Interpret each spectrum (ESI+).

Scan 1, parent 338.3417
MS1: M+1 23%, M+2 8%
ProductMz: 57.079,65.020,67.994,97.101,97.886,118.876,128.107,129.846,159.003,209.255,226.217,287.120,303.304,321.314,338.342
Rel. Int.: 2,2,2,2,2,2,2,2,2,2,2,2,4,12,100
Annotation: Ion C22H44NO+, likely [M+H]+ of C22H43NO; structure open. tR 1620 s. Energy setting: 23.

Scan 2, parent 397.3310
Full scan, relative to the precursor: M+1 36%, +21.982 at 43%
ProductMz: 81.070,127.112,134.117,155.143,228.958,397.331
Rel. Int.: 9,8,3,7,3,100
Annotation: Best ion formula, uncertain: C24H45O4+. tR 1630 s. Energy setting: 23.
Assigned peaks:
  81.070 C6H9+
  127.112 C8H15O+
  155.143 C10H19O+
  397.331 C24H45O4+ (precursor)

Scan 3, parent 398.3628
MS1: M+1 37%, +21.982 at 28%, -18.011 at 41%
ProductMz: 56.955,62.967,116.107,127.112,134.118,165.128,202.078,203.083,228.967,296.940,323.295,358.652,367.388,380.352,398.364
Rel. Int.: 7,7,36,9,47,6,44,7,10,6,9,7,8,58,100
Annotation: A weak lead: FA 18:1 amide of diisopropanolamine, C24H47NO3, [M+H]+. tR 1633 s. Energy setting: 23.
Assigned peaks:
  116.107 C6H14NO+
  127.112 C8H15O+
  134.118 C6H16NO2+
  323.295 C21H39O2+
  380.352 C24H46NO2+
  398.364 C24H48NO3+ (precursor)

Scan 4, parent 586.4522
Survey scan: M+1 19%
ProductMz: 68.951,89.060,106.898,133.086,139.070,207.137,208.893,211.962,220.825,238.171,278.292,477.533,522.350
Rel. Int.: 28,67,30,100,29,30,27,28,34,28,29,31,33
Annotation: Best ion formula, uncertain: C29H64NO10+. This scan alone may not settle the call. Some main peaks are unassigned, so the spectrum may be mixed. tR 1622 s. Energy setting: 23.

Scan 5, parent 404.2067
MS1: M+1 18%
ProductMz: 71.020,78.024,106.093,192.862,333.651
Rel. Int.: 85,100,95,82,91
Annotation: Best ion formula, uncertain: C22H30NO6+. This scan alone may not settle the call. Some main peaks are unassigned, so the spectrum may be mixed. tR 1626 s. Energy setting: 23.

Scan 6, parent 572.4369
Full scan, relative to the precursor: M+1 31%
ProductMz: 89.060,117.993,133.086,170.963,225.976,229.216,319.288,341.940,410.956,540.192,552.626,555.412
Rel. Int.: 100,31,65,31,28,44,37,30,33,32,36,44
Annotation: Best ion formula, uncertain: C28H62NO10+. tR 1632 s. Energy setting: 23.

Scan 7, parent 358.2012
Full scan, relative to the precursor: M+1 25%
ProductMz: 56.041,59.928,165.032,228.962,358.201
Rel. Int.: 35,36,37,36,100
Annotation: Best ion formula, uncertain: C21H28NO4+. This scan alone may not settle the call. tR 1631 s. Energy setting: 23.

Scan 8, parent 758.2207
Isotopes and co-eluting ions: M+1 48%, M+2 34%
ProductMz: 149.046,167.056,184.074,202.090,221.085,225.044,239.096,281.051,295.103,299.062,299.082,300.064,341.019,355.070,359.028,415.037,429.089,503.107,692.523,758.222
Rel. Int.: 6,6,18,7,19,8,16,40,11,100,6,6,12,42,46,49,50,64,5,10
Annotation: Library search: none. No formula scored well. tR 1625 s. Energy setting: 23.

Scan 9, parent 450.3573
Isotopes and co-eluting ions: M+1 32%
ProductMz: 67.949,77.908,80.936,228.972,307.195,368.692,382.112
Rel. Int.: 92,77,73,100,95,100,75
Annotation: Best ion formula, uncertain: C27H48NO4+. Some main peaks are unassigned, so the spectrum may be mixed. tR 1622 s. Energy setting: 23.

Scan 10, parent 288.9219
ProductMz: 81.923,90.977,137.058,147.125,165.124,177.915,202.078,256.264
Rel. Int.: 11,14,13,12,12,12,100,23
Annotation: Reads as inorganic or metal-containing ion. This scan alone may not settle the call. tR 1634 s. Energy setting: 23.

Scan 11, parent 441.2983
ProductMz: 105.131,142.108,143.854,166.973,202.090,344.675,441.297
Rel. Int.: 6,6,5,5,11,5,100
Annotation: Best ion formula, uncertain: C26H42NaO4+. Another ion of the same compound would help confirm this. The spectrum may be mixed. tR 1621 s. Energy setting: 23.

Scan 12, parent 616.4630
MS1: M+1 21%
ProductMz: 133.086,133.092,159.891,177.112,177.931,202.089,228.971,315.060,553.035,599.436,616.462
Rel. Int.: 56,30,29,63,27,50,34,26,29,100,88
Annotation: The ion is C30H66NO11+. This scan alone may not settle the call. tR 1622 s. Energy setting: 23.

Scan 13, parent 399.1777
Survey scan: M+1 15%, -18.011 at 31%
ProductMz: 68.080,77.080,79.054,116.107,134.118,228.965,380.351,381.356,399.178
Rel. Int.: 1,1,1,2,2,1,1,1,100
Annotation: Best ion formula, uncertain: C21H28NaO6+. Another ion of the same compound would help confirm this. tR 1635 s. Energy setting: 23.

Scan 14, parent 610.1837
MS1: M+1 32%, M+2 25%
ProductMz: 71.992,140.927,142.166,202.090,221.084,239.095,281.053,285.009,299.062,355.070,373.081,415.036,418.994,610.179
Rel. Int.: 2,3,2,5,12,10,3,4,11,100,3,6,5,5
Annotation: Reads as siloxane background ion. tR 1629 s. Energy setting: 23.

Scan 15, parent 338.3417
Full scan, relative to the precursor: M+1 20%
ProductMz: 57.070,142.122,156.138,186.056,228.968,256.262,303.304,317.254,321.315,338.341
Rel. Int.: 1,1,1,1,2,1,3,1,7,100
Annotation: A weak lead: FA 22:1 amide, C22H43NO, [M+H]+. tR 1631 s. Energy setting: 23.
Assigned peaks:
  57.070 C4H9+
  142.122 C8H16NO+
  156.138 C9H18NO+
  303.304 C22H39+
  321.315 C22H41O+
  338.341 C22H44NO+ (precursor)

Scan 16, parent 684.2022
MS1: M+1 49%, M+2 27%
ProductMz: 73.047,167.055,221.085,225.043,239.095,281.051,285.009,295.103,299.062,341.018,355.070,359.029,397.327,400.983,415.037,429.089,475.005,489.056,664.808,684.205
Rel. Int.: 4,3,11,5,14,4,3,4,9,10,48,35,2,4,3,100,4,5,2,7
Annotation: Reads as siloxane background ion. tR 1630 s. Energy setting: 23.

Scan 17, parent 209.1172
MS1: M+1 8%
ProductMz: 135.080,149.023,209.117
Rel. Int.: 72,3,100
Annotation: Best ion formula, uncertain: C12H17O3+. tR 1628 s. Energy setting: 23.
Assigned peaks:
  135.080 C9H11O+
  209.117 C12H17O3+ (precursor)

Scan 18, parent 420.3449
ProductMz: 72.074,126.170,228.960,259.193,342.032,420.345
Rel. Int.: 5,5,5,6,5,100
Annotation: The ion is C24H47NNaO3+. Another ion of the same compound would help confirm this. The spectrum may be mixed. tR 1628 s. Energy setting: 23.

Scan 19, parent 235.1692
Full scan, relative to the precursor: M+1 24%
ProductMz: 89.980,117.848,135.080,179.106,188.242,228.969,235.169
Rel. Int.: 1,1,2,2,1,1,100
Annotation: Best ion formula, uncertain: C15H23O2+. tR 1628 s. Energy setting: 23.

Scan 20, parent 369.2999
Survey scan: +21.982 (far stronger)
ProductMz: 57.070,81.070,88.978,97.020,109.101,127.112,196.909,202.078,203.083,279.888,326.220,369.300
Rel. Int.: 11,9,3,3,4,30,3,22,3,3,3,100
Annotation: Best ion formula, uncertain: C22H41O4+. This scan alone may not settle the call. tR 1634 s. Energy setting: 23.
Chance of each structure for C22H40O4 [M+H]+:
  (3-octanoyloxycyclohexyl) octanoate, CCCCCCCC(=O)OC1CCCC(OC(=O)CCCCCCC)C1, p=0.08
  (4-octanoyloxycyclohexyl) octanoate, CCCCCCCC(=O)OC1CCC(OC(=O)CCCCCCC)CC1, p=0.07
  [2-(2-methylheptanoyloxy)cyclohexyl] 2-methylheptanoate, CCCCCC(C)C(=O)OC1CCCCC1OC(=O)C(C)CCCCC, p=0.06
  [2-(2-propylpentanoyloxy)cyclohexyl] 2-propylpentanoate, CCCC(CCC)C(=O)OC1CCCCC1OC(=O)C(CCC)CCC, p=0.05
  [2-(2-ethylhexanoyloxy)cyclohexyl] 2-ethylhexanoate, CCCCC(CC)C(=O)OC1CCCCC1OC(=O)C(CC)CCCC, p=0.04
  other, p=0.70
Assigned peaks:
  57.070 C4H9+
  81.070 C6H9+
  109.101 C8H13+
  127.112 C8H15O+
  369.300 C22H41O4+ (precursor)

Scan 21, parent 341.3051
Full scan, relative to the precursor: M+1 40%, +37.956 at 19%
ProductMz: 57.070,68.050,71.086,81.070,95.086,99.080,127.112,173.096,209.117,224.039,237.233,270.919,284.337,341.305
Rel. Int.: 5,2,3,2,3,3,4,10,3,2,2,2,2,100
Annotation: The ion is C21H41O3+. tR 1627 s. Energy setting: 23.

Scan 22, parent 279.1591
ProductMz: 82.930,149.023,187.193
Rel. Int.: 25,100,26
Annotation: Ion C16H23O4+, likely [M+H]+ of C16H22O4; structure open. The spectrum may be mixed. tR 1625 s. Energy setting: 23.
Chance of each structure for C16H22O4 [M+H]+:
  Diisobutyl phthalate, CC(C)COC(=O)c1ccccc1C(=O)OCC(C)C, p=0.30
  Dibutyl phthalate, CCCCOC(=O)c1ccccc1C(=O)OCCCC, p=0.06
  Octyl hydrogen phthalate, CCCCCCCCOC(=O)c1ccccc1C(=O)O, p=0.05
  other, p=0.59
Assigned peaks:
  149.023 C8H5O3+

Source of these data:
Species: Homo sapiens
MS platform: Thermo Orbitrap Exploris 240
Treatment: HCMV infection (TB40/E-GFP)
Time: 48 hours post infection
Strain: HFF-hTERT fibroblasts
Material: cultured fibroblast cells
Run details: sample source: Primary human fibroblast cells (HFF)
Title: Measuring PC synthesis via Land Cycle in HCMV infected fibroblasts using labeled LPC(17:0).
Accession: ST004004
